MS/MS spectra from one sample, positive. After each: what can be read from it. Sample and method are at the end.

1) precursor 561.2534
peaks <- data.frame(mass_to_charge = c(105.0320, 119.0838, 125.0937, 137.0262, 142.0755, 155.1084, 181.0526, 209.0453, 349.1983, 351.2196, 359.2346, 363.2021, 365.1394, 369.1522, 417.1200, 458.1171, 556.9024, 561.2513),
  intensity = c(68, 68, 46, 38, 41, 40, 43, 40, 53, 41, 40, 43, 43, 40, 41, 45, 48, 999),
  ann = c(NA, NA, NA, NA, NA, NA, NA, "C10H9O5+", "C18H30NaO5+", NA, "C17H36NaO6+", "C17H31O8+ (loss of C7H11NaO5)", NA, "C16H26NaO8+ (loss of C8H16O5)", NA, NA, NA, "C24H42NaO13+ precursor"))
Assignment: Ion C24H42NaO13+, likely [M+Na]+ of C24H42O13; structure open. Likely class: Carboxylic acids and derivatives. Another ion of the same compound would help confirm this. Estimated probability 0.82. Retention 214 s.

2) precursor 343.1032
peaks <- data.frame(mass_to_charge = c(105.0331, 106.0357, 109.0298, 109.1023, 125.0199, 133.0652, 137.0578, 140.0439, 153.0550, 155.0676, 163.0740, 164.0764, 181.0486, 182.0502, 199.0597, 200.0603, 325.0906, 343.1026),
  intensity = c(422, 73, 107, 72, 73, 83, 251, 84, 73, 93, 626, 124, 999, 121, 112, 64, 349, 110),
  ann = c("C7H5O+", NA, NA, "C8H13+", NA, "C9H9O+", "C8H9O2+", NA, "C8H9O3+ (loss of C7H10O6)", "C8H11O3+ (loss of C7H8O6)", "C10H11O2+ (loss of C5H8O7)", NA, "C9H9O4+ (loss of C6H10O5)", NA, "C9H11O5+ (loss of C6H8O4)", NA, "C15H17O8+ (loss of H2O)", "C15H19O9+ precursor"))
Assignment: [M+H-H2O]+ of C15H20O10; a weak lead is COc1cc(C(=O)OCC2OC(O)C(O)C(O)C2O)cc(OC)c1O or something close to it. Estimated probability 0.51. Retention 193 s.
Structure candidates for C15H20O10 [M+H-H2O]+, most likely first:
31% COc1cc(C(=O)OCC2OC(O)C(O)C(O)C2O)cc(OC)c1O
9% Benzoic acid + 1O, 2MeO, O-Hex, COc1cc(C(=O)OC2OC(CO)C(O)C(O)C2O)cc(OC)c1O
7% Glucosyringic acid, COc1cc(C(=O)O)cc(OC)c1OC1OC(CO)C(O)C(O)C1O
3% COc1cc(C(=O)OC2C(O)OC(CO)C(O)C2O)cc(OC)c1O
50% something else

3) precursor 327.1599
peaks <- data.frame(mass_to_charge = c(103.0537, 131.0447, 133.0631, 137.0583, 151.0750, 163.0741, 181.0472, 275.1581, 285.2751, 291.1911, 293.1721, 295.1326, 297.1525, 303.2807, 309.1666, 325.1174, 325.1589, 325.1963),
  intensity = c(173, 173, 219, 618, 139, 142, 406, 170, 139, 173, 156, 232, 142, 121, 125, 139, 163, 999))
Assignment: Best ion formula, uncertain: C20H23O4+. Retention 193 s.

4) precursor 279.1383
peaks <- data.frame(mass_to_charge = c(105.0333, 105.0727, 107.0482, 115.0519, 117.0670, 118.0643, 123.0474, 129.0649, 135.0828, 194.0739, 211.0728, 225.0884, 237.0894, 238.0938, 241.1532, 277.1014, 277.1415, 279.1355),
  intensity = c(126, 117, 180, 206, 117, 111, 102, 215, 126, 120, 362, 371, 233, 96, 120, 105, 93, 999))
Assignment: Composition C19H19O2+; not identified further. A better scan would help confirm this. Retention 203 s.

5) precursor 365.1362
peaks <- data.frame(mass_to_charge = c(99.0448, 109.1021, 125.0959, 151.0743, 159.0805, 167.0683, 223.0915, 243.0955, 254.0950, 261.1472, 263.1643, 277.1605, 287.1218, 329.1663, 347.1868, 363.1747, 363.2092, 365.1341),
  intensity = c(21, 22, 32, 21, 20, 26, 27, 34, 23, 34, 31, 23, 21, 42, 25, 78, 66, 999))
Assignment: Best ion formula, uncertain: C20H22NaO5+. Another ion of the same compound would help confirm this. Retention 210 s.

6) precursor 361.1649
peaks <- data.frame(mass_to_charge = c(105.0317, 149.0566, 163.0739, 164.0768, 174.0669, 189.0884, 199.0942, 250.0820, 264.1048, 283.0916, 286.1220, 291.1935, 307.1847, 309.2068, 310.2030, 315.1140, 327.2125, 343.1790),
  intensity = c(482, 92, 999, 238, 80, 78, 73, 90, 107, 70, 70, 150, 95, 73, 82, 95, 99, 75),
  ann = c("C7H5O+", NA, "C10H11O2+ (loss of C10H14O4)", NA, NA, "C12H13O2+ (loss of C8H12O4)", "C10H15O4+ (loss of C10H10O2)", NA, NA, "C17H15O4+ (loss of C3H10O2)", NA, NA, NA, NA, NA, NA, NA, NA))
Assignment: Best ion formula, uncertain: C20H25O6+. Estimated probability 0.84. Retention 200 s.

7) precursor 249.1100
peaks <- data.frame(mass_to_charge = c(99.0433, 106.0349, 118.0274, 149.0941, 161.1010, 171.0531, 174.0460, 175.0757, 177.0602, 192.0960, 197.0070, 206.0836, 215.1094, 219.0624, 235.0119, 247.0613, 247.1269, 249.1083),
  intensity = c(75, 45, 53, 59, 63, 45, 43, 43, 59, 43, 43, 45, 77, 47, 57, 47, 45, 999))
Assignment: Composition C12H18NaO4+; not identified further. Another ion of the same compound would help confirm this. Retention 217 s.

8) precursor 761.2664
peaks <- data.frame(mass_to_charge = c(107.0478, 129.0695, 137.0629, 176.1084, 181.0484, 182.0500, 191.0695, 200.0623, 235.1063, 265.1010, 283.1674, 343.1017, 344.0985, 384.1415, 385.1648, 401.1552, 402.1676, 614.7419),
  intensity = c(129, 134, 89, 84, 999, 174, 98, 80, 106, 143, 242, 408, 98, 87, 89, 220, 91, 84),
  ann = c("C7H7O+", "C10H9+", NA, NA, "C9H9O4+", NA, "C11H11O3+", NA, NA, "C21H13+", "C19H23O2+", "C15H19O9+", NA, NA, NA, NA, NA, NA))
Assignment: Ion C37H45O17+, likely [M+H]+ of C37H44O17; structure open. A better scan would help confirm this. Estimated probability 0.86. Retention 213 s.
Structure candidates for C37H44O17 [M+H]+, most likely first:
17% COc1cc(C(=O)OCC2OC(Oc3c(OC)cc(C4OCC5C(c6cc(OC)c(O)c(OC)c6)OCC45)cc3OC)C(O)C(O)C2O)cc(OC)c1O (in silico)
83% something else

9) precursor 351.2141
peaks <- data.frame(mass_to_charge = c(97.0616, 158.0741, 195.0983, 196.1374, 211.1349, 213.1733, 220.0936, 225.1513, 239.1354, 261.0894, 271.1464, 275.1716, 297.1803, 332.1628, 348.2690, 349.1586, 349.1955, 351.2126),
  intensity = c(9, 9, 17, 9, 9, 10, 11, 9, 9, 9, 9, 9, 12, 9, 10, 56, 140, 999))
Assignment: Composition C18H32NaO5+; not identified further. Another ion of the same compound would help confirm this. Retention 223 s.

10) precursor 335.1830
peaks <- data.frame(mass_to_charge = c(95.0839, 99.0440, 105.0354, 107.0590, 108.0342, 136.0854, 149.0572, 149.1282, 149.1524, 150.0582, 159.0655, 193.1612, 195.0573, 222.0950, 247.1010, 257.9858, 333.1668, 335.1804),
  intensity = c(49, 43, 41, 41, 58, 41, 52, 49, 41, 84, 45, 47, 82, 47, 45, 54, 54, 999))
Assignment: Best ion formula, uncertain: C17H28NaO5+. Another ion of the same compound would help confirm this. Retention 224 s.

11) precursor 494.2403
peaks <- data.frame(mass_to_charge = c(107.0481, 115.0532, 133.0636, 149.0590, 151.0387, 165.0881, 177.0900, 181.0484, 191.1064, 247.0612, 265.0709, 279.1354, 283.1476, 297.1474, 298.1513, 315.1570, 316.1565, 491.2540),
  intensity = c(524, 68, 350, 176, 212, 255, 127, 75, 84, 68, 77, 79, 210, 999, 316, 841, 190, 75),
  ann = c("C7H7O+", "C9H7+", "C9H9O+", "C9H9O2+", "C8H7O3+", NA, "C11H13O2+", "C9H9O4+", "C12H15O2+", NA, "C13H13O6+", NA, "C22H19+", "C19H21O3+ (loss of C6H15NO6)", NA, "C19H23O4+ (loss of C6H13NO5)", "C11H26NO9+ (loss of C14H10)", NA))
Assignment: [M+NH4]+ of C25H32O9; a weak lead is O=C(CCc1ccc(O)cc1)CC(CCc1ccc(O)cc1)OC1OC(CO)C(O)C(O)C1O or something close to it. Likely class: Diarylheptanoids. Estimated probability 0.58. Retention 191 s.
Structure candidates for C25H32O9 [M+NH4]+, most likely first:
58% O=C(CCc1ccc(O)cc1)CC(CCc1ccc(O)cc1)OC1OC(CO)C(O)C(O)C1O
42% something else

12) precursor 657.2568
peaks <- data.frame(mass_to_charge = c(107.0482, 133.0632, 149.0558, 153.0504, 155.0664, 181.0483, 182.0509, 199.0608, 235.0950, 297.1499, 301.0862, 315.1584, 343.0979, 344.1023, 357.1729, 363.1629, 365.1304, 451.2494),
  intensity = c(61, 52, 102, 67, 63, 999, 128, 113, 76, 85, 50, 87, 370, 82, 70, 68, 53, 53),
  ann = c("C7H7O+", "C9H9O+", NA, NA, NA, "C9H9O4+", NA, "C9H11O5+", "C13H15O4+", NA, "C20H13O3+", "C19H23O4+", NA, NA, "C14H29O10+", "C16H27O9+", "C11H25O13+", NA))
Assignment: Best ion formula, uncertain: C34H41O13+. A better scan would help confirm this. Estimated probability 0.61. Retention 220 s.

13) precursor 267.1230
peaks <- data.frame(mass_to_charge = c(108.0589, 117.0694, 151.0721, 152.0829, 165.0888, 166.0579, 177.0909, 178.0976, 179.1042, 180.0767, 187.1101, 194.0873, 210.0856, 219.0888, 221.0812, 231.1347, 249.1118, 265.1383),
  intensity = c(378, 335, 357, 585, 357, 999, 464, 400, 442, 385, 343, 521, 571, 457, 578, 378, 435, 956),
  ann = c(NA, "C9H9+ (loss of C5H10O5)", NA, NA, "C10H13O2+ (loss of C4H6O3)", NA, "C11H13O2+ (loss of C3H6O3)", NA, "C11H15O2+ (loss of C3H4O3)", NA, "C13H15O+ (loss of CH4O4)", NA, NA, NA, "C12H13O4+ (loss of C2H6O)", NA, "C14H17O4+ (loss of H2O)", NA))
Assignment: Ion C14H19O5+, likely [M+H]+ of C14H18O5; structure open. A better scan would help confirm this. Estimated probability 0.76. Retention 204 s.

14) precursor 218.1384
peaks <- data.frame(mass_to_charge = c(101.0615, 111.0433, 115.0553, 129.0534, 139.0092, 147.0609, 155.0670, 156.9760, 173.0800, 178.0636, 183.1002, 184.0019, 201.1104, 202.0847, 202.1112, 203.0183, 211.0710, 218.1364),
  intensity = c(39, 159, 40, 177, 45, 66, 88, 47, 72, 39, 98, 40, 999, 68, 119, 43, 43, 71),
  ann = c(NA, "C6H7O2+ (loss of C4H13NO2)", "C9H7+ (loss of CH13NO4)", "C6H9O3+ (loss of C4H11NO)", NA, NA, NA, NA, "C8H13O4+ (loss of C2H7N)", NA, "C10H15O3+ (loss of H2O + NH3)", NA, "C10H17O4+ (loss of NH3)", NA, NA, NA, NA, "C10H20NO4+ precursor"))
Assignment: Composition C10H20NO4+; not identified further. A better scan would help confirm this. Estimated probability 0.90. Retention 206 s.

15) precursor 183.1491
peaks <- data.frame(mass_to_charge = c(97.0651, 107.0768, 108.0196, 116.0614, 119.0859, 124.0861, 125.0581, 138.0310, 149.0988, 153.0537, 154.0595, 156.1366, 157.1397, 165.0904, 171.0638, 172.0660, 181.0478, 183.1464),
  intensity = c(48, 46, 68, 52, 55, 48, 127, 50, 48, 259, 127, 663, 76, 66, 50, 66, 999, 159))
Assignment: Best ion formula, uncertain: C10H19N2O+. A better scan would help confirm this. Much of the strong signal is not assigned to this ion. Retention 193 s.

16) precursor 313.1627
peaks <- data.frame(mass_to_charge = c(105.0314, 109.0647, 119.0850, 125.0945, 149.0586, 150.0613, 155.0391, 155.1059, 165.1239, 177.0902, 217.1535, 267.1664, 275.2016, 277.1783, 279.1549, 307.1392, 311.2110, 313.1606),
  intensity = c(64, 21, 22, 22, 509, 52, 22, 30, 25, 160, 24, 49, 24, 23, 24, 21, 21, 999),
  ann = c(NA, "C7H9O+", "C9H11+ (loss of C5H15NaO6)", NA, "C9H9O2+ (loss of C5H17NaO4)", NA, NA, "C9H15O2+ (loss of C5H11NaO4)", "C9H18NaO+ (loss of C5H8O5)", "C11H13O2+ (loss of C3H13NaO4)", "C13H22NaO+ (loss of CH4O5)", NA, NA, NA, NA, NA, NA, "C14H26NaO6+ precursor"))
Assignment: Ion C14H26NaO6+, likely [M+Na]+ of C14H26O6; structure open. Likely class: Fatty Acyls. Another ion of the same compound would help confirm this. Estimated probability 0.85. Retention 205 s.

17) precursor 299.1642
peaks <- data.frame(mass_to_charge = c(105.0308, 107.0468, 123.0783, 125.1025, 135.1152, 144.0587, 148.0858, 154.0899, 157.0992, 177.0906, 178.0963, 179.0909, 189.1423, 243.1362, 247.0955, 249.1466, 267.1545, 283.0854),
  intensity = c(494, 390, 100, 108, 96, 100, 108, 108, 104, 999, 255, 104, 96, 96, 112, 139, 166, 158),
  ann = c(NA, "C7H7O+ (loss of C12H16O2)", "C8H11O+ (loss of C11H12O2)", NA, "C10H15+ (loss of C9H8O3)", NA, NA, NA, "C12H13+ (loss of C7H10O3)", "C11H13O2+ (loss of C8H10O)", NA, NA, NA, "C16H19O2+ (loss of C3H4O)", NA, "C15H21O3+ (loss of C4H2)", NA, NA))
Assignment: Best ion formula, uncertain: C19H23O3+. A better scan would help confirm this. Estimated probability 0.89. Retention 187 s.

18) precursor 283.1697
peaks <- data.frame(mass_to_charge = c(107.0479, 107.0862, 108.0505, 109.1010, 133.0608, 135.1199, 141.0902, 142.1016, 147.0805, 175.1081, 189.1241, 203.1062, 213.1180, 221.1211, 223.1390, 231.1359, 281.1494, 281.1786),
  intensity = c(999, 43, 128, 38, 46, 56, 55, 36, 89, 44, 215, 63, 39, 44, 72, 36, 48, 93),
  ann = c("C7H7O+ (loss of C12H16O)", "C8H11+ (loss of C11H12O2)", NA, NA, NA, NA, "C8H13O2+ (loss of C11H10)", NA, "C10H11O+ (loss of C9H12O)", NA, "C13H17O+ (loss of C6H6O)", "C13H15O2+ (loss of C6H8)", NA, NA, NA, NA, NA, NA))
Assignment: Best ion formula, uncertain: C19H23O2+. Estimated probability 0.60. Retention 214 s.

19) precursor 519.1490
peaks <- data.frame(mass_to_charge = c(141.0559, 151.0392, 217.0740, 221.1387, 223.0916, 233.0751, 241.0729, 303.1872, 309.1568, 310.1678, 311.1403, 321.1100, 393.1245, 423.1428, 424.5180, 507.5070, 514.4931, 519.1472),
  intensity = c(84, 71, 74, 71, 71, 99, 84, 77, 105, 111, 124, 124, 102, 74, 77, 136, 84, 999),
  ann = c(NA, "C8H7O3+", NA, "C10H21O5+", "C10H16NaO4+", "C11H14NaO4+", NA, NA, NA, NA, NA, NA, "C21H22NaO6+ (loss of C2H6O6)", NA, NA, NA, NA, "C23H28NaO12+ precursor"))
Assignment: Composition C23H28NaO12+; not identified further. Another ion of the same compound would help confirm this. Estimated probability 0.91. Retention 196 s.

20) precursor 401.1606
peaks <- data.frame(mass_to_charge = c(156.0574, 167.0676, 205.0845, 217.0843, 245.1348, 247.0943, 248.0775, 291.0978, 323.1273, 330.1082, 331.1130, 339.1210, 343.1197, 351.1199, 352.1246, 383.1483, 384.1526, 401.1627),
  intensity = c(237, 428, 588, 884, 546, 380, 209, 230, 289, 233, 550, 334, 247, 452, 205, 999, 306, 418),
  ann = c(NA, "C9H11O3+", "C12H13O3+ (loss of C10H12O4)", "C13H13O3+ (loss of C9H12O4)", NA, "C14H15O4+ (loss of C8H10O3)", NA, "C19H15O3+ (loss of C3H10O4)", "C20H19O4+ (loss of C2H6O3)", NA, "C18H19O6+ (loss of C4H6O)", "C20H19O5+ (loss of C2H6O2)", "C19H19O6+ (loss of C3H6O)", "C21H19O5+ (loss of CH6O2)", NA, "C22H23O6+ (loss of H2O)", NA, NA))
Assignment: Best ion formula, uncertain: C22H25O7+. Estimated probability 0.87. Retention 215 s.
Structure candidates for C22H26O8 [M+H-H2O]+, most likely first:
30% syringaresinol, COc1cc(C2OCC3C(c4cc(OC)c(O)c(OC)c4)OCC23)cc(OC)c1O
70% something else

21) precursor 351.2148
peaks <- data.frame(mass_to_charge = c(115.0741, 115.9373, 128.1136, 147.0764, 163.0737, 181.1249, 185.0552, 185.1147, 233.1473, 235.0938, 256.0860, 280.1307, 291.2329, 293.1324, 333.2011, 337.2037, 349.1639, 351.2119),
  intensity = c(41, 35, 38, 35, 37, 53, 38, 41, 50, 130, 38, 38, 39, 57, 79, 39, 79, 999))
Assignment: Best ion formula, uncertain: C20H31O5+. A better scan would help confirm this. Retention 201 s.

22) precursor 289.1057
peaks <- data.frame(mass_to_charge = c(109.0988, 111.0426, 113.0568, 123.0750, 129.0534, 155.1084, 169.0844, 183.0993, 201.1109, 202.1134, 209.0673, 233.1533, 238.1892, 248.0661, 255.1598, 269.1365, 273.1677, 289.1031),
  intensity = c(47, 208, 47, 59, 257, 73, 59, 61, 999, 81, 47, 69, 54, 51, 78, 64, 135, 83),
  ann = c(NA, NA, "C4H10NaO2+ (loss of C10H8O3)", NA, NA, NA, NA, NA, NA, NA, NA, NA, NA, NA, NA, NA, NA, "C14H18NaO5+ precursor"))
Assignment: Best ion formula, uncertain: C14H18NaO5+. Another ion of the same compound would help confirm this. Estimated probability 0.61. Retention 204 s.

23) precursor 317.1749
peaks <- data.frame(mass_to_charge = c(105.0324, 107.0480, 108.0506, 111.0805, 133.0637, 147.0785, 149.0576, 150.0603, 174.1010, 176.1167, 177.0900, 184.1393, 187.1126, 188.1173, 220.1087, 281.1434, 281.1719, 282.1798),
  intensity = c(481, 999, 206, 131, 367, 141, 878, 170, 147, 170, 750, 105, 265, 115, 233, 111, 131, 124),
  ann = c("C7H5O+", "C7H7O+", NA, "C7H11O+", "C9H9O+ (loss of C10H16O3)", "C10H11O+ (loss of C9H14O3)", "C9H9O2+ (loss of C10H16O2)", NA, NA, NA, "C11H13O2+ (loss of C8H12O2)", NA, "C13H15O+ (loss of C6H10O3)", NA, NA, NA, NA, NA))
Assignment: Best ion formula, uncertain: C19H25O4+. Estimated probability 0.58. Retention 187 s.

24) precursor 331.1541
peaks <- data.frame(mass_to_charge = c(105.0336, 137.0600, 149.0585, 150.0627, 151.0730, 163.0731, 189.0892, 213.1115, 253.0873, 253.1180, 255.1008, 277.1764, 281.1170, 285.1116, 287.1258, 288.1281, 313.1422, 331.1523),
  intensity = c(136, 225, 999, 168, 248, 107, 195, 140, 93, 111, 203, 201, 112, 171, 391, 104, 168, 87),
  ann = c("C7H5O+", "C8H9O2+ (loss of C11H14O3)", "C9H9O2+ (loss of C10H14O3)", NA, "C9H11O2+ (loss of C10H12O3)", "C10H11O2+ (loss of C9H12O3)", "C12H13O2+ (loss of C7H10O3)", "C11H17O4+ (loss of C8H6O)", "C16H13O3+ (loss of C3H10O2)", "C17H17O2+ (loss of C2H6O3)", "C16H15O3+ (loss of C3H8O2)", NA, "C18H17O3+ (loss of CH6O2)", "C17H17O4+ (loss of C2H6O)", "C17H19O4+ (loss of C2H4O)", NA, "C19H21O4+ (loss of H2O)", "C19H23O5+ precursor"))
Assignment: Ion C19H23O5+, likely [M+H]+ of C19H22O5; structure open. Estimated probability 0.83. Retention 200 s.

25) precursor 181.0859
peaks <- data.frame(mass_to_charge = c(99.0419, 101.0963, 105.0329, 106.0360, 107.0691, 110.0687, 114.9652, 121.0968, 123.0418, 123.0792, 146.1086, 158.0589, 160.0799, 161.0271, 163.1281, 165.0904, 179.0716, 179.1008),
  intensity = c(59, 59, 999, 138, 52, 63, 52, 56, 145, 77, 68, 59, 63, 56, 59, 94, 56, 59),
  ann = c("C5H7O2+ (loss of C5H6O)", NA, "C7H5O+ (loss of C3H8O2)", NA, NA, NA, NA, NA, "C7H7O2+ (loss of C3H6O)", "C8H11O+ (loss of C2H2O2)", NA, NA, NA, NA, NA, NA, NA, NA))
Assignment: Ion C10H13O3+, likely [M+H]+ of C10H12O3; structure open. Estimated probability 0.85. Retention 203 s.
Structure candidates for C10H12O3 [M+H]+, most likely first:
38% 2-hydroxypropyl benzoate, CC(O)COC(=O)c1ccccc1
5% 3-hydroxypropyl benzoate, O=C(OCCCO)c1ccccc1
57% something else

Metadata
Species: Homo sapiens
MS platform: maXis
Study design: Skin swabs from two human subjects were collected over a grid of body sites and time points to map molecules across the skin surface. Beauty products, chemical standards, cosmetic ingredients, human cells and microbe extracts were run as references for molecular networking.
Material: skin swab
Study: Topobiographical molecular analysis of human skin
